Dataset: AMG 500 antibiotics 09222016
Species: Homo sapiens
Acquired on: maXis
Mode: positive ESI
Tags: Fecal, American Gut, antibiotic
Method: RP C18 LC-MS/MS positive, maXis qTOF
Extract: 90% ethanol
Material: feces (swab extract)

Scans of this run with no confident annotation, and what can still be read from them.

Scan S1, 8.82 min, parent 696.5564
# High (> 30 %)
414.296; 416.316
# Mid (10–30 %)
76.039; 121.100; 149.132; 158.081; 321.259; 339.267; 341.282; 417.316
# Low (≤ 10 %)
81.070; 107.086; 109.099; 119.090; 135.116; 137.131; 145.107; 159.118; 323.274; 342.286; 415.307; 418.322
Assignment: [M+H]+ of C44H73NO5; probably CCCCCC=CCC=CCCCCCCCC(=O)OC1CCC2(C)C(CCC3C2CCC2(C)C(C(C)CCC(=O)NCC(=O)O)CCC32)C1 or a near isomer. Likely class: Steroids and steroid derivatives.
Structure candidates for C44H73NO5 [M+H]+, most likely first: CCCCCC=CCC=CCCCCCCCC(=O)OC1CCC2(C)C(CCC3C2CCC2(C)C(C(C)CCC(=O)NCC(=O)O)CCC32)C1 (0.70); other (0.30)
Annotated peaks: 76.039: C2H6NO2+; 81.070: C6H9+; 107.086: C8H11+; 135.116: C10H15+; 137.131: C10H17+; 149.132: C11H17+; 158.081: C7H12NO3+; 321.259: C24H33+; 323.274: C24H35+; 339.267: C24H35O+; 341.282: C24H37O+; 416.316: C26H42NO3+

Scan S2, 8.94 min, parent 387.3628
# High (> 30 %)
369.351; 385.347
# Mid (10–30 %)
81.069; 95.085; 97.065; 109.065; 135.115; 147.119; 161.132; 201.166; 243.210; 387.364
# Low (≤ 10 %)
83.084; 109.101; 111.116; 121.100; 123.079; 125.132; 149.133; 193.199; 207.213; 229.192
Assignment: Composition C27H47O+; not identified further. Likely class: Steroids and steroid derivatives.
Annotated peaks: 81.069: C6H9+; 95.085: C7H11+; 97.065: C6H9O+; 109.065: C7H9O+; 109.101: C8H13+; 111.116: C8H15+; 125.132: C9H17+; 149.133: C11H17+; 161.132: C12H17+; 243.210: C18H27+ loss of C9H20O; 369.351: C27H45+ loss of H2O; 387.364: C27H47O+ (precursor)

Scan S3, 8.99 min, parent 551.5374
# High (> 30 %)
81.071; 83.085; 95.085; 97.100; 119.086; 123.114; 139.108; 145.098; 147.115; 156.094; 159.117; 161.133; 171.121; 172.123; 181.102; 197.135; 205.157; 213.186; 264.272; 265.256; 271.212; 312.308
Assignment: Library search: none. No formula scored well. Small ions: 161.133 C12H17+, 159.117 C12H15+, 119.086 C9H11+, 97.100 C7H13+, 95.085 C7H11+, 83.085 C6H11+.

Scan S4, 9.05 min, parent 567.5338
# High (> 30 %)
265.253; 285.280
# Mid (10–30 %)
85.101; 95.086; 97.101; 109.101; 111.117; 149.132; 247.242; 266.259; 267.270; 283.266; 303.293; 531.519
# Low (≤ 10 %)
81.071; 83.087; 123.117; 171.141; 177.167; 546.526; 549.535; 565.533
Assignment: Composition C36H71O4+; not identified further. Likely class: Fatty Acyls. A better scan would help confirm this.
Annotated peaks: 85.101: C6H13+; 95.086: C7H11+; 97.101: C7H13+; 109.101: C8H13+; 111.117: C8H15+; 123.117: C9H15+; 149.132: C11H17+; 247.242: C18H31+; 265.253: C18H33O+

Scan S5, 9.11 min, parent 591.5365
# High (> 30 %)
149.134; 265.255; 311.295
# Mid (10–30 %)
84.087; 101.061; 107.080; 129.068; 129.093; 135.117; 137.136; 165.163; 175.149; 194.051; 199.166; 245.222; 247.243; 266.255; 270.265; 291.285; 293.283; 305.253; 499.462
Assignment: Composition C38H71O4+; not identified further.

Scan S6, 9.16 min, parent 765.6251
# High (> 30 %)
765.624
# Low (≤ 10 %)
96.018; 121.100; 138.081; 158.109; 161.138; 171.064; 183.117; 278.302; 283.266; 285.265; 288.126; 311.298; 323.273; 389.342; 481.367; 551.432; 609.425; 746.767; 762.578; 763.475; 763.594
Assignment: Best ion formula, uncertain: C44H86NaO8+. Another ion of the same compound would help confirm this.

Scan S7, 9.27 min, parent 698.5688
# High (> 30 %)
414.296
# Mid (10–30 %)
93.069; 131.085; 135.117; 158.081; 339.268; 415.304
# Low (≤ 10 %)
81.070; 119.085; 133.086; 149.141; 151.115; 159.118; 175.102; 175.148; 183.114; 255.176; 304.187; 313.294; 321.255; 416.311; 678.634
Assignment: Best ion formula, uncertain: C44H76NO5+. A better scan would help confirm this.

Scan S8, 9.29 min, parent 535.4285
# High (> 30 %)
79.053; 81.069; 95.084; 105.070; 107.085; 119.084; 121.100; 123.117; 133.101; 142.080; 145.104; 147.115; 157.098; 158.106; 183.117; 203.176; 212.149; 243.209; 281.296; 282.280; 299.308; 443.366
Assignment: Best ion formula, uncertain: C40H55+. A better scan would help confirm this.

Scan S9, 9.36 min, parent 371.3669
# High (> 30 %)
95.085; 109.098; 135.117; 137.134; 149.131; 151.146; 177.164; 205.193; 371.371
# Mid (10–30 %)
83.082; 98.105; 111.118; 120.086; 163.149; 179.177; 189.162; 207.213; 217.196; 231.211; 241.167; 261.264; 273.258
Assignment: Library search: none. No formula scored well. Small ions: 163.149 C12H19+, 135.117 C10H15+, 95.085 C7H11+.

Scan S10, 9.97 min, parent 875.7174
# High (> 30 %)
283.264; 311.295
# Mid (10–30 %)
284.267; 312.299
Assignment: Tentatively CCCCCCCCCCCCCCCCCC(=O)OCCOCCOCCOCCOCCOCCOCCOCCOC(=O)CCCCCCCCCCCCCCC or a related isomer (C50H98O11, [M+H]+).
Structure candidates for C50H98O11 [M+H]+, most likely first: CCCCCCCCCCCCCCCCCC(=O)OCCOCCOCCOCCOCCOCCOCCOCCOC(=O)CCCCCCCCCCCCCCC (0.40); other (0.60)
Annotated peaks: 283.264: C18H35O2+; 311.295: C20H39O2+

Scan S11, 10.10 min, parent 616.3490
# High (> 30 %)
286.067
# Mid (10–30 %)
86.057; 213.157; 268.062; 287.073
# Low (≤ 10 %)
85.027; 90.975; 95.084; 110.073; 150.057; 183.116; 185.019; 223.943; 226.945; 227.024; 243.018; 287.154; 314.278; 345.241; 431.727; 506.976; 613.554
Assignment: Best ion formula, uncertain: C27H55NO12P+. A better scan would help confirm this.
Annotated peaks: 183.116: C14H15+; 268.062: C15H10NO4+; 286.067: C8H17NO8P+

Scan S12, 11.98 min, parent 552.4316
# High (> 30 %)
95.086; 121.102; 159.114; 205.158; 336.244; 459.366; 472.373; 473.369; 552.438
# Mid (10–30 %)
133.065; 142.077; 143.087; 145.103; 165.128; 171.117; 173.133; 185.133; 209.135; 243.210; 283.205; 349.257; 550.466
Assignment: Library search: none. No formula scored well. Small ions: 173.133 C13H17+, 171.117 C13H15+, 165.128 C11H17O+, 121.102 C9H13+, 95.086 C7H11+.
